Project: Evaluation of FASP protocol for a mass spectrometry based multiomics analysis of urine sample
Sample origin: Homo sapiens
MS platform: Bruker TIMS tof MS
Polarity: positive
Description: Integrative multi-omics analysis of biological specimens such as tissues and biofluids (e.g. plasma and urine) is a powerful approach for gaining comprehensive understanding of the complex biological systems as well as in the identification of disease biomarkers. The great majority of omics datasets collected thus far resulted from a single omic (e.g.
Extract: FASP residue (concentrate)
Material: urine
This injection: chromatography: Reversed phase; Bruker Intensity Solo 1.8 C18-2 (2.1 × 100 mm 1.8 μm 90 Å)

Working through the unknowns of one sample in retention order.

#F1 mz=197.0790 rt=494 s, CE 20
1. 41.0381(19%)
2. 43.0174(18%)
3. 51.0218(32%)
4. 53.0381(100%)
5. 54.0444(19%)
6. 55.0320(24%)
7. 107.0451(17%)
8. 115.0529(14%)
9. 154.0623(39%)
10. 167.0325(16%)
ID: Mass differences fit C6H10O4 to 51.0218. By mass alone: 53.0381 C4H5+, 43.0174 C2H3O+, 41.0381 C3H5+.

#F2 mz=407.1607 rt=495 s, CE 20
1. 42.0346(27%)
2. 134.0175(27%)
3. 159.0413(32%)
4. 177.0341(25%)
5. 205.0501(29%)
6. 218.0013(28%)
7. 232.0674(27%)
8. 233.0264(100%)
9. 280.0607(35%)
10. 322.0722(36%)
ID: Not annotated.

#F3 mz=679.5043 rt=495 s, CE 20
1. 209.1620(13%) "C10H19N5+•"
2. 210.1472(16%) "C12H20NO2+"
3. 226.1889(3%) "C12H24N3O+"
4. 228.1575(4%) "C12H22NO3+"
5. 326.2785(5%) "C18H36N3O2+"
6. 336.2249(4%) "C18H30N3O3+"
7. 452.3551(5%) "C24H46N5O3+"
8. 552.4412(5%)
9. 661.4932(4%)
10. 679.5049(100%) "precursor"
ID: Tentatively O=C1CCCCC(=O)NCCCCCCNC(=O)CCCCC(=O)NCCCCCCNC(=O)CCCCC(=O)NCCCCCCN1 or a related isomer (C36H66N6O6, [M+H]+). Likely class: Lactams. This scan alone may not settle the call.
Candidates for C36H66N6O6 [M+H]+, with the chance of each: O=C1CCCCC(=O)NCCCCCCNC(=O)CCCCC(=O)NCCCCCCNC(=O)CCCCC(=O)NCCCCCCN1 (0.29); other (0.71)

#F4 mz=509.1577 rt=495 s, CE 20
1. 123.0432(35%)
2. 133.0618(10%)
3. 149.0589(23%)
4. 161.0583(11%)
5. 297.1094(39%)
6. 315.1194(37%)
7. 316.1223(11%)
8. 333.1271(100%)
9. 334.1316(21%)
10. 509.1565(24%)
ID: Best ion formula, uncertain: C22H30NaO12+.

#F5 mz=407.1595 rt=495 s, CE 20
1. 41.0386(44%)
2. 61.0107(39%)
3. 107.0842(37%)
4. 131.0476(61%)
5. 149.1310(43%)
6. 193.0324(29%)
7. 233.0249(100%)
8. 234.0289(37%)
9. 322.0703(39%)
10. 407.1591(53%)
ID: By mass alone: 149.1310 C11H17+, 107.0842 C8H11+, 41.0386 C3H5+.

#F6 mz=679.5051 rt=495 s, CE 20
1. 100.1118(4%) "C6H14N+"
2. 209.1630(11%) "C12H21N2O+"
3. 210.1463(26%) "C10H18N4O+•"
4. 211.1503(4%)
5. 226.1895(8%) "C12H24N3O+"
6. 309.2523(5%) "C18H33N2O2+"
7. 326.2769(7%)
8. 336.2247(6%)
9. 661.4915(4%)
10. 679.5046(100%) "precursor"
ID: Tentatively O=C1CCCCC(=O)NCCCCCCNC(=O)CCCCC(=O)NCCCCCCNC(=O)CCCCC(=O)NCCCCCCN1 or a related isomer (C36H66N6O6, [M+H]+). Likely class: Lactams.
Candidates for C36H66N6O6 [M+H]+, with the chance of each: O=C1CCCCC(=O)NCCCCCCNC(=O)CCCCC(=O)NCCCCCCNC(=O)CCCCC(=O)NCCCCCCN1 (0.35); other (0.65)

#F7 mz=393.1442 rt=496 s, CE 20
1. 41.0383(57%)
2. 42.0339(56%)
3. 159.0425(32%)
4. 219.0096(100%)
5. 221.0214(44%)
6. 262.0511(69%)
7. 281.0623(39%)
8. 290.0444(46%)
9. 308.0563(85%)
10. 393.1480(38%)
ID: By mass alone: 42.0339 C2H4N+, 41.0383 C3H5+.

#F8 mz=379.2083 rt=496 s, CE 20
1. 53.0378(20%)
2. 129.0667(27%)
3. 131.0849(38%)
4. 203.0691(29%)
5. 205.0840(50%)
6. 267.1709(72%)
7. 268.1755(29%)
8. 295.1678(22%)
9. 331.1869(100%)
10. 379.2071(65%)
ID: Best ion formula, uncertain: C21H31O6+.

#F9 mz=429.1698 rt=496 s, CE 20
1. 43.0539(4%) "C3H7+"
2. 55.0533(5%) "C4H7+"
3. 109.0999(4%) "C8H13+"
4. 234.1506(6%)
5. 253.1389(100%) "C12H22NaO4+"
6. 253.1715(4%)
7. 254.1418(18%)
8. 255.1580(6%) "C14H23O4+"
9. 429.1692(27%) "precursor"
ID: Ion formula C18H30NaO10+; adduct and structure open. This scan alone may not settle the call.

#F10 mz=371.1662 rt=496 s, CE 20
1. 41.0380(53%) "C3H5+"
2. 43.0179(37%) "C2H3O+"
3. 43.0539(47%) "C3H7+"
4. 55.0536(35%) "C4H7+"
5. 67.0533(28%) "C5H7+"
6. 68.0577(39%)
7. 149.1318(100%) "C11H17+"
8. 194.0829(32%)
9. 195.1367(35%) "C12H19O2+"
10. 293.1343(28%)
ID: Best ion formula, uncertain: C18H27O8+.

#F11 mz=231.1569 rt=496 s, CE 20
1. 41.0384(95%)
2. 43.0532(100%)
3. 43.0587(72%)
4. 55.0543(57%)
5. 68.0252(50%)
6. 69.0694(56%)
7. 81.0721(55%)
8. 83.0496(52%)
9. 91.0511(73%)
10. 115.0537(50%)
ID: Best ion formula, uncertain: C12H23O4+.

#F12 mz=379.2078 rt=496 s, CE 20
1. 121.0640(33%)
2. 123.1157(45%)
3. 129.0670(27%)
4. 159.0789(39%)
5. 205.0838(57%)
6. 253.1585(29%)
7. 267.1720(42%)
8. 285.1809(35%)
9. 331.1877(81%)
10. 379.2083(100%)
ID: Best ion formula, uncertain: C21H31O6+.

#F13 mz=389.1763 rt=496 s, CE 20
1. 41.0380(32%) "C3H5+"
2. 43.0545(62%) "C3H7+"
3. 55.0538(24%) "C4H7+"
4. 67.0550(21%)
5. 69.0690(15%) "C5H9+"
6. 79.0538(22%) "C6H7+"
7. 149.1309(100%) "C11H17+"
8. 150.1352(12%)
9. 177.1270(15%) "C12H17O+"
10. 195.1356(41%) "C12H19O2+"
ID: Best ion formula, uncertain: C18H29O9+. Another ion of the same compound would help confirm this.

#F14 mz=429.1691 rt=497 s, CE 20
1. 41.0387(5%) "C3H5+"
2. 163.0741(5%) "C10H11O2+"
3. 219.1378(5%)
4. 235.1340(5%)
5. 253.1386(100%) "C12H22NaO4+"
6. 253.1748(4%) "C13H26NaO3+"
7. 254.1433(20%)
8. 429.1680(44%) "precursor"
ID: Ion formula C18H30NaO10+; adduct and structure open. This scan alone may not settle the call.

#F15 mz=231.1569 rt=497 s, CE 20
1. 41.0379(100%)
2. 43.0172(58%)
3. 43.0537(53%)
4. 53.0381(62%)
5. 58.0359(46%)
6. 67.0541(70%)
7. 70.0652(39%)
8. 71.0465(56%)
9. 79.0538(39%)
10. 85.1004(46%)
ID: Mass differences fit C6H10O4 to 85.1004. By mass alone: 85.1004 C6H13+, 70.0652 C4H8N+, 53.0381 C4H5+, 43.0537 C3H7+, 43.0172 C2H3O+, 41.0379 C3H5+. Commonly read as 70.0652 (proline immonium), though other structures fit.
